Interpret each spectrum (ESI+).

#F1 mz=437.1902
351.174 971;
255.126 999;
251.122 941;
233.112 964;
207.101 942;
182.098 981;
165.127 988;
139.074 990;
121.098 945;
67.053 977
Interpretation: Tentative composition C24H30NaO6+. A better scan would help confirm this. Confidence 0.70. Retention time: 28.5 min.
Peaks: 251.122 = C12H20NaO4+; 233.112 = C12H18NaO3+; 207.101 = C12H15O3+; 165.127 = C11H17O+; 139.074 = C8H11O2+; 67.053 = C5H7+

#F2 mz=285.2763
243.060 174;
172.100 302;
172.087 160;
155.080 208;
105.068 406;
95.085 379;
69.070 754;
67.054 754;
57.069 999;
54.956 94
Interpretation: Tentatively stearic acid, CCCCCCCCCCCCCCCCCC(=O)O or a related isomer (C18H36O2, [M+H]+). Likely class: Fatty Acyls. Confidence 0.67. Retention time: 35.2 min.
Peaks: 95.085 = C7H11+; 69.070 = C5H9+; 67.054 = C5H7+; 57.069 = C4H9+
Possible structures for C18H36O2 [M+H]+ (probability): stearic acid, CCCCCCCCCCCCCCCCCC(=O)O, p=0.30; none of these, p=0.70

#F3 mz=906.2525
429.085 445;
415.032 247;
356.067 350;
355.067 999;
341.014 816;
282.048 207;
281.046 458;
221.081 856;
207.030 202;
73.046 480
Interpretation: Reads as siloxane background ion. Confidence 0.95. Retention time: 38.7 min.

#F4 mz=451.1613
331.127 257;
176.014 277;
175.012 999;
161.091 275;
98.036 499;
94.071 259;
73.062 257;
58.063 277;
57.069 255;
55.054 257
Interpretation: Fragments with one fitting formula: 57.069 C4H9+, 55.054 C4H7+. Retention time: 26.0 min.

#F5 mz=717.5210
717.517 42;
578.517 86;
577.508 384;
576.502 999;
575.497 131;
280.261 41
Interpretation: The ion is C39H75NO8P+. Likely class: Glycerophospholipids. What was isolated is the M+1 isotope of that ion. Confidence 0.95. Retention time: 35.0 min.

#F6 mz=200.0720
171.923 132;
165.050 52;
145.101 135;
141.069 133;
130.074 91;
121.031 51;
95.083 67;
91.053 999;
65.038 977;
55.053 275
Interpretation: Tentative composition C9H14NO2S+. Confidence 0.79. Retention time: 24.6 min.
Peaks: 121.031 = C4H9O2S+; 91.053 = C7H7+; 65.038 = C5H5+; 55.053 = C4H7+

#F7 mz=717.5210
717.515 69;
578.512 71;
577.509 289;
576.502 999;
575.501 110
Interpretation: The ion is C39H75NO8P+. What was isolated is the M+1 isotope of that ion. Retention time: 35.6 min.

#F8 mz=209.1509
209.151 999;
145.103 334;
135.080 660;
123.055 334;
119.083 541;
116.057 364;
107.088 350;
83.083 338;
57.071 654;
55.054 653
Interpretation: Tentative composition C13H21O2+. A better scan would help confirm this. Some main peaks are unassigned, so the spectrum may be mixed. Retention time: 27.3 min.

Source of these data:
Organism or sample type: Brachypodium distachyon
Instrument: 6520 Quadrupole Time-of-Flight LC/MS
Study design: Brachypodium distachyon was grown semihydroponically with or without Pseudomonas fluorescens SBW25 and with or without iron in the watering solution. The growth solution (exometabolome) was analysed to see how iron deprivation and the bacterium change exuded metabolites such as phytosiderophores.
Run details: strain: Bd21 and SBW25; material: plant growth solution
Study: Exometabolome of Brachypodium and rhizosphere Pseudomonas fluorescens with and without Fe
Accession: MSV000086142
